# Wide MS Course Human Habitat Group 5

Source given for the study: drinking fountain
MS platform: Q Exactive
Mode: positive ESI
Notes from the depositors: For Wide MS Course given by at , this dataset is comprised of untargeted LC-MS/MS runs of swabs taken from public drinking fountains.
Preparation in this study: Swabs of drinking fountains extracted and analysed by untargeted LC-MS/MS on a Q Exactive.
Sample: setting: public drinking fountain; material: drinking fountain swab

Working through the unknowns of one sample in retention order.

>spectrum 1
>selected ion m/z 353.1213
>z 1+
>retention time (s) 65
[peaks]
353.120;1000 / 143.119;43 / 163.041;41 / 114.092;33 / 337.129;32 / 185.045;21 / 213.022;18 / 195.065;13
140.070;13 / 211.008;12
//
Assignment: Fragments with one fitting formula: 114.092 C6H12NO+.

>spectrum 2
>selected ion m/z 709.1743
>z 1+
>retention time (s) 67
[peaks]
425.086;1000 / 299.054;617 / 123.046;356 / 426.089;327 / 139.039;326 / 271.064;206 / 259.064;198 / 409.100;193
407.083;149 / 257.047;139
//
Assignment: [M+H]+ of C35H32O16; a weak lead is Epicatechin-(2alpha->7,4alpha->8)-epicatechin 3-arabinoside, Oc1cc(O)c2c(c1)OC1(c3ccc(O)c(O)c3)Oc3cc(O)c4c(c3C2C1OC1OCC(O)C(O)C1O)OC(c1ccc(O)c(O)c1)C(O)C4 or something close to it.
Chance of each structure for C35H32O16 [M+H]+: Epicatechin-(2alpha->7,4alpha->8)-epicatechin 3-arabinoside, Oc1cc(O)c2c(c1)OC1(c3ccc(O)c(O)c3)Oc3cc(O)c4c(c3C2C1OC1OCC(O)C(O)C1O)OC(c1ccc(O)c(O)c1)C(O)C4 (41%) | Oc1cc(O)c2c(c1)OC1(c3ccc(O)c(O)c3)Oc3cc(O)c4c(c3C2C1O)OC(c1ccc(O)c(O)c1)C(OC1OCC(O)C(O)C1O)C4 (in silico) (6%) | not listed (53%)
Peak assignments: 425.086 = C22H17O9+ | 409.100 = C15H21O13+ | 407.083 = C15H19O13+ | 299.054 = C16H11O6+ | 139.039 = C7H7O3+

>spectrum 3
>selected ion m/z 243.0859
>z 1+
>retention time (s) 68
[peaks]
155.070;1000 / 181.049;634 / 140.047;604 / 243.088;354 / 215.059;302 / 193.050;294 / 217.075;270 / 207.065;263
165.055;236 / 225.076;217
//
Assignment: [M+H]+ of C11H14O6; best candidate, uncertain: 2,3-dihydroxy-1-(4-hydroxy-3,5-dimethoxyphenyl)propan-1-one, COc1cc(C(=O)C(O)CO)cc(OC)c1O.
Chance of each structure for C11H14O6 [M+H]+: 2,3-dihydroxy-1-(4-hydroxy-3,5-dimethoxyphenyl)propan-1-one, COc1cc(C(=O)C(O)CO)cc(OC)c1O (58%) | methyl 2-hydroxy-2-(4-hydroxy-3,5-dimethoxyphenyl)acetate, COC(=O)C(O)c1cc(OC)c(O)c(OC)c1 (4%) | syringylglycerol, COc1cc(C(=O)OCCO)cc(OC)c1O (3%) | not listed (35%)
Peak assignments: 243.088 = C11H15O6+ (precursor) | 225.076 = C11H13O5+ loss of H2O | 207.065 = C11H11O4+ loss of 2 H2O | 193.050 = C10H9O4+ loss of CH6O2 | 181.049 = C9H9O4+ loss of C2H6O2 | 165.055 = C9H9O3+ loss of C2H6O3 | 155.070 = C8H11O3+ loss of C3H4O3 | 140.047 = C7H8O3+•

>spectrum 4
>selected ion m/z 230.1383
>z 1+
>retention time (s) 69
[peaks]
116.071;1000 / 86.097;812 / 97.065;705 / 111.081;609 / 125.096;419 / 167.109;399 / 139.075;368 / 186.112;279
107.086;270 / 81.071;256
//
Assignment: Tentative composition C11H20NO4+.
Peak assignments: 186.112 = C9H16NO3+ loss of C2H4O | 139.075 = C8H11O2+ loss of C3H9NO2 | 111.081 = C7H11O+ | 107.086 = C8H11+ | 97.065 = C6H9O+ | 81.071 = C6H9+

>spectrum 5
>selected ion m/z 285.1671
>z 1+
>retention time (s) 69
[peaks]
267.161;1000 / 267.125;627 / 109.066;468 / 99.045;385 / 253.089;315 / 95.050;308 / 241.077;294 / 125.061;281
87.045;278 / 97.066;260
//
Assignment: Unknown.

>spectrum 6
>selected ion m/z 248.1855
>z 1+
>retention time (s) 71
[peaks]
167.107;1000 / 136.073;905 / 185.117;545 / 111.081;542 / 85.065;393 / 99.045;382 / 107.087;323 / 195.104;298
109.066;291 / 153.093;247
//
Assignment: C12H26NO4+; most likely C12H22O4 as [M+NH4]+. No structure assigned.
Peak assignments: 185.117 = C10H17O3+ loss of C2H9NO | 167.107 = C10H15O2+ loss of C2H11NO2 | 111.081 = C7H11O+ | 99.045 = C5H7O2+ | 85.065 = C5H9O+

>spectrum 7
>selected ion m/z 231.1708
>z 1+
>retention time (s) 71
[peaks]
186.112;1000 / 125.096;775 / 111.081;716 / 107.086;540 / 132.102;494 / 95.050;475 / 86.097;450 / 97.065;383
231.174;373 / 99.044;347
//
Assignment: C11H23N2O3+; most likely C11H22N2O3 as [M+H]+. No structure assigned. Likely class: Carboxylic acids and derivatives. A better scan would help confirm this.
Peak assignments: 186.112 = C9H16NO3+ loss of C2H7N | 132.102 = C6H14NO2+ loss of C5H9NO | 111.081 = C7H11O+ | 107.086 = C8H11+ | 99.044 = C5H7O2+ | 97.065 = C6H9O+ | 95.050 = C6H7O+ | 86.097 = C5H12N+

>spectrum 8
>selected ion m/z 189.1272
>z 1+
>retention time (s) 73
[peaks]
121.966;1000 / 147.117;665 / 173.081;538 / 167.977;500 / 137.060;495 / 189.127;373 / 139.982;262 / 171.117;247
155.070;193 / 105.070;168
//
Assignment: Composition C13H17O+; not identified further. A better scan would help confirm this. Some main peaks are unassigned, so the spectrum may be mixed.

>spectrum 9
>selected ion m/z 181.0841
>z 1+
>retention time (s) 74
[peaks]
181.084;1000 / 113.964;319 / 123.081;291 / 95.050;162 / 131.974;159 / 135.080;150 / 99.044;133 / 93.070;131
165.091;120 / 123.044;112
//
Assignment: Tentative composition C8H14NaO3+. This spectrum alone may not be enough to confirm it.
Peak assignments: 181.084 = C8H14NaO3+ (precursor) | 99.044 = C5H7O2+ loss of C3H7NaO | 95.050 = C6H7O+ loss of C2H7NaO2 | 93.070 = C7H9+ loss of CH5NaO3

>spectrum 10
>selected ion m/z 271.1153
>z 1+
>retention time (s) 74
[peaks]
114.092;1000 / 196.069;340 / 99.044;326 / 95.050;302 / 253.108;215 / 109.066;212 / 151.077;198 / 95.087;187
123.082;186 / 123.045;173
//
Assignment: Tentative composition C11H20NaO6+. Another ion of the same compound would help confirm this.

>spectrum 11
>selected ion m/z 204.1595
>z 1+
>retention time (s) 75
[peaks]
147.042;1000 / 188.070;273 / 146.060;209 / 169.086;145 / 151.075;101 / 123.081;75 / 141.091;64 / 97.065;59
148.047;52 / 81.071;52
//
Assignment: Tentative composition C10H22NO3+. This spectrum alone may not be enough to confirm it. Some main peaks are unassigned, so the spectrum may be mixed.

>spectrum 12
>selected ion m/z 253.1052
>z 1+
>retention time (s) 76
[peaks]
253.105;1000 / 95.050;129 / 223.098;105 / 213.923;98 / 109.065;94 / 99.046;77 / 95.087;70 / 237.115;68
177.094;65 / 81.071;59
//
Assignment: Tentative composition C11H18NaO5+.

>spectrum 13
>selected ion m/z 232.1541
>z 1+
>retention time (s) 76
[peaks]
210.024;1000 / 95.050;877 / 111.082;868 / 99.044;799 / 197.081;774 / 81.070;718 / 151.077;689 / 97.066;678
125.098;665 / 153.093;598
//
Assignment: Composition C11H22NO4+; not identified further. Some main peaks are unassigned, so the spectrum may be mixed.

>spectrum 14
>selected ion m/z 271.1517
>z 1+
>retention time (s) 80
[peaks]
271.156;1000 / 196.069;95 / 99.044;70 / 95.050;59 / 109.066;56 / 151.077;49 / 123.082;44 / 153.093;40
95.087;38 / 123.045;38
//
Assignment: Likely inorganic or metal-containing ion. A better scan would help confirm this.

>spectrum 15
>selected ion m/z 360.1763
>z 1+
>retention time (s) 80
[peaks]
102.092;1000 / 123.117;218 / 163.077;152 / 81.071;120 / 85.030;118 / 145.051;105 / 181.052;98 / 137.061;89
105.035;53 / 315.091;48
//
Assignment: Fragments with one fitting formula: 137.061 C8H9O2+, 123.117 C9H15+, 102.092 C5H12NO+.
